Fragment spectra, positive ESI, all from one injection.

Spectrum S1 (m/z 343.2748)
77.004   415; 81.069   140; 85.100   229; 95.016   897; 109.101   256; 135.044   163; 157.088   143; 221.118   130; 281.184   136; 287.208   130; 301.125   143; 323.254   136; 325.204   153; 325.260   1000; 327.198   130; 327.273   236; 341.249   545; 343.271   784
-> Low-mass fragments fit 109.101 C8H13+, 85.100 C6H13+. No formula scored well. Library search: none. Retention 4.3 min.

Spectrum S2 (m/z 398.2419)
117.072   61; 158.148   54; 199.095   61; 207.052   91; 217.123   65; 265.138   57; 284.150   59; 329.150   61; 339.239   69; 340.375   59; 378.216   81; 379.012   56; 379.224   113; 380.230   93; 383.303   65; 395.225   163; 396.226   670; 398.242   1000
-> Losses from the precursor: H2O to 380.230. No formula scored well. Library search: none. Retention 4.4 min.

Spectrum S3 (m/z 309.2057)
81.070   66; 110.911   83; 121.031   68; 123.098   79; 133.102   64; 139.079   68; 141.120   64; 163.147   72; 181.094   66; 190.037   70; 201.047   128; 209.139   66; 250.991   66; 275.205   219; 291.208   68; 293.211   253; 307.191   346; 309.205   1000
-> Losses from the precursor: C6H10O4 to 163.147. Low-mass fragments fit 133.102 C10H13+, 81.070 C6H9+. No formula scored well. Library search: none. Retention 4.5 min.

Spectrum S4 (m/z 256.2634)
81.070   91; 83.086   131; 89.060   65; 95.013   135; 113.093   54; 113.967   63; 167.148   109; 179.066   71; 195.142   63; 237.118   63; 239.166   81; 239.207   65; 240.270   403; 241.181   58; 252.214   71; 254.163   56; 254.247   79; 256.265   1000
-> Likely formula C16H33NO ([M+H]+, ion C16H34NO+). Retention 4.5 min.

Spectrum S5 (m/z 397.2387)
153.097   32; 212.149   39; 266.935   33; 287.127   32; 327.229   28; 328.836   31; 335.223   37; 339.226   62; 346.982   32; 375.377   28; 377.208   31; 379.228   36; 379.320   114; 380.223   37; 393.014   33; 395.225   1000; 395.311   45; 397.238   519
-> Candidate ion formulas, none certain: C25H33O4+ (37% of fragment height). If right, neutral C25H32O4, [M+H]+. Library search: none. Retention 4.7 min.

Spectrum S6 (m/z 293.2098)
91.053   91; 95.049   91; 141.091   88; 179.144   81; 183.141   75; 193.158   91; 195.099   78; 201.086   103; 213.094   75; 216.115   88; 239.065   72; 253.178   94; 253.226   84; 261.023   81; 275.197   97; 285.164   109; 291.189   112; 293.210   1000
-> Best ion formula, uncertain: C16H30NaO3+. This ion alone may not settle the call. Retention 4.9 min.

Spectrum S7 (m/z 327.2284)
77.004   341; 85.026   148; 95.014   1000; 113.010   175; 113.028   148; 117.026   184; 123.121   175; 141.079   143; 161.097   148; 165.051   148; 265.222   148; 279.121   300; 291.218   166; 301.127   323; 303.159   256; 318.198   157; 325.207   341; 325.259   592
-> No formula scored well. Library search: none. Retention 4.9 min.

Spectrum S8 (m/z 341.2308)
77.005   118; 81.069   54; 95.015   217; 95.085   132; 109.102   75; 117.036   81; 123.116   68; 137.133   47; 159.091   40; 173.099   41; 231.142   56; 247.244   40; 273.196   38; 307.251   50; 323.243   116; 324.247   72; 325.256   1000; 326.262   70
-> Low-mass fragments fit 109.102 C8H13+, 95.085 C7H11+. No formula scored well. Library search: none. Retention 5.1 min.

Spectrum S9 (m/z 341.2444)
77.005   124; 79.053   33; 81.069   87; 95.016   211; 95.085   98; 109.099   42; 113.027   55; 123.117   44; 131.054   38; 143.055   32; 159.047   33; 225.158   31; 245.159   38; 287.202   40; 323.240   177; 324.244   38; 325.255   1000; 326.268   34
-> Best ion formula, uncertain: C21H34NaO2+. This ion alone may not settle the call. Some main peaks are unassigned, so the spectrum may be mixed. Retention 5.1 min.

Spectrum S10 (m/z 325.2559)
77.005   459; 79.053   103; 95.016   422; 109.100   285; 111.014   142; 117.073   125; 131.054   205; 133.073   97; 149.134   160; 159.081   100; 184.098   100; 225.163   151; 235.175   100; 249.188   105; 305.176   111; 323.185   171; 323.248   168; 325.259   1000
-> No formula scored well. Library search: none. Retention 5.2 min.

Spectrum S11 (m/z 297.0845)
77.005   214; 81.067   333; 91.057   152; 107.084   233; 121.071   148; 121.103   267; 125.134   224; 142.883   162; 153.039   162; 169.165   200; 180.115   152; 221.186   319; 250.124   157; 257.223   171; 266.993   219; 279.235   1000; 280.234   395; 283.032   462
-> No formula scored well. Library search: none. Retention 5.4 min.

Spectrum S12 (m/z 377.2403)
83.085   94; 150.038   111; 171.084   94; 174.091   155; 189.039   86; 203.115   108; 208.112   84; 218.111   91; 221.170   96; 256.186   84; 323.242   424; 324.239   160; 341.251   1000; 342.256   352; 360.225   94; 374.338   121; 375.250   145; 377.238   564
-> Low-mass fragments fit 83.085 C6H11+. No formula scored well. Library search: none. Retention 5.4 min.

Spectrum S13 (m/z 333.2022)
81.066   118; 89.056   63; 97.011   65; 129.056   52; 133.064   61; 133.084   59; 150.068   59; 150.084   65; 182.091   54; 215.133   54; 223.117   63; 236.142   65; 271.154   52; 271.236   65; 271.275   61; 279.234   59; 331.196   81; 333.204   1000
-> Best ion formula, uncertain: C18H30NaO4+. This ion alone may not settle the call. Retention 5.5 min.

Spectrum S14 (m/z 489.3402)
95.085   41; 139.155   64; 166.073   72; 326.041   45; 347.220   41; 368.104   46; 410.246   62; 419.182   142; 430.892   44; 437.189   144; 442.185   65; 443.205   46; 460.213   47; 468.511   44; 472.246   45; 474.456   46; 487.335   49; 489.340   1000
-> Low-mass fragments fit 95.085 C7H11+. No formula scored well. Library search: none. Retention 5.6 min.

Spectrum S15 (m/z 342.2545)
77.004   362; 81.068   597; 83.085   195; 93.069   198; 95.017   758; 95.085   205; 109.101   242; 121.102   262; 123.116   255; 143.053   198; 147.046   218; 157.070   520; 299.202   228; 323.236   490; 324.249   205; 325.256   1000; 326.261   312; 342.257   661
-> Low-mass fragments fit 121.102 C9H13+, 109.101 C8H13+, 95.085 C7H11+, 83.085 C6H11+. No formula scored well. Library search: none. Retention 5.6 min.

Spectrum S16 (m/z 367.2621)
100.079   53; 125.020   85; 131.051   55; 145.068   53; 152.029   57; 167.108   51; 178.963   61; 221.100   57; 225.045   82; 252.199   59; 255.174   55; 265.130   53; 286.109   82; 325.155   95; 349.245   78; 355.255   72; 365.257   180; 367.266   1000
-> Low-mass fragments fit 167.108 C10H15O2+. No formula scored well. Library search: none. Retention 5.7 min.

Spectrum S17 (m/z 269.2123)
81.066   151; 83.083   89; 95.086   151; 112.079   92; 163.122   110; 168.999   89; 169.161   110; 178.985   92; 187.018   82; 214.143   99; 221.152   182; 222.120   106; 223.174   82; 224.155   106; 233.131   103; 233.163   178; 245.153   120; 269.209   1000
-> Best ion formula, uncertain: C16H29O3+. Retention 5.7 min.

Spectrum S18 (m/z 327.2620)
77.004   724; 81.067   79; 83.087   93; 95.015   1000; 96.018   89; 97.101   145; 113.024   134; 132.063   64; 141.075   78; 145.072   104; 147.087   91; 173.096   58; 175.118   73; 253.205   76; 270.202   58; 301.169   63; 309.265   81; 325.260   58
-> Low-mass fragments fit 113.024 C5H5O3+, 97.101 C7H13+, 83.087 C6H11+. No formula scored well. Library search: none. Retention 5.7 min.

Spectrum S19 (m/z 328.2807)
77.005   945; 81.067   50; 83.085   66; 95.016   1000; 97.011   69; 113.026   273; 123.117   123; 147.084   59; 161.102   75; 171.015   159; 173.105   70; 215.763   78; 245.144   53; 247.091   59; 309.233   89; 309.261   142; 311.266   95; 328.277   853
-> Low-mass fragments fit 123.117 C9H15+, 83.085 C6H11+. No formula scored well. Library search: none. Retention 5.8 min.

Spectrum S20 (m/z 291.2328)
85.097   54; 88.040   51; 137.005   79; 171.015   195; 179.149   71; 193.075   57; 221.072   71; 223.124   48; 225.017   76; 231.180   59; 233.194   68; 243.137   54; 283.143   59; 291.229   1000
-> Best ion formula, uncertain: C19H31O2+. A better scan would help confirm this. Retention 6.0 min.

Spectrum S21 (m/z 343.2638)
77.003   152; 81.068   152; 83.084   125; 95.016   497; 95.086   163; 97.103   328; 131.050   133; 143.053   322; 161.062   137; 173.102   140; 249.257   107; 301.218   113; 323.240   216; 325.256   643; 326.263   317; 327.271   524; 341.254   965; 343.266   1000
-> Best ion formula, uncertain: C20H39O2S+. Retention 6.1 min.

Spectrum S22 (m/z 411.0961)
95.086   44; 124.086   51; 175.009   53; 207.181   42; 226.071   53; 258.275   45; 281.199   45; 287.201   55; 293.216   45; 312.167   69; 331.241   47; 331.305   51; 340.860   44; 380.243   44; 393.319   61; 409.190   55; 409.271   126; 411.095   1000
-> Low-mass fragments fit 95.086 C7H11+. No formula scored well. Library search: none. Retention 6.2 min.

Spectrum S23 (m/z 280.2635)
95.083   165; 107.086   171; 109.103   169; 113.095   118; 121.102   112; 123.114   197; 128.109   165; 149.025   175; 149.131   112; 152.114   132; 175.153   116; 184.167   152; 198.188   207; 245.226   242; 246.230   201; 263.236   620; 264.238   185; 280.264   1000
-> A weak lead: FA 18:2 amide, C18H33NO, [M+H]+. Retention 6.6 min.

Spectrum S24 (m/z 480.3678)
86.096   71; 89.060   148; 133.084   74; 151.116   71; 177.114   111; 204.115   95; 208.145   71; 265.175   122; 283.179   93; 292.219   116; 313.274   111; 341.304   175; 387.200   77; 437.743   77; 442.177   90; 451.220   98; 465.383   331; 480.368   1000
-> Low-mass fragments fit 89.060 C4H9O2+, 86.096 C5H12N+. Commonly read as 89.060 (polyethylene glycol unit), 86.096 (leucine or isoleucine immonium), though other structures fit. No formula scored well. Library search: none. Retention 6.7 min.

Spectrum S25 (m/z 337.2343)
124.031   56; 124.044   52; 125.021   1000 C4H6NaO3+; 139.034   49; 145.094   70; 151.039   84; 169.041   52; 175.150   42 C13H19+; 222.156   52; 225.079   45; 277.138   40; 277.231   51; 295.852   66; 319.241   73; 325.048   58; 335.248   75; 335.309   126; 337.238   777 C18H34NaO4+ precursor
-> Best ion formula, uncertain: C18H34NaO4+. (p = 0.69). Retention 6.8 min.

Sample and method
Acquired on: impact
Study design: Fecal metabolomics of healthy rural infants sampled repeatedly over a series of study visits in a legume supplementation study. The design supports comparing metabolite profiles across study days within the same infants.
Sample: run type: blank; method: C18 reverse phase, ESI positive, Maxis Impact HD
Study: Malawi Legume Study
MassIVE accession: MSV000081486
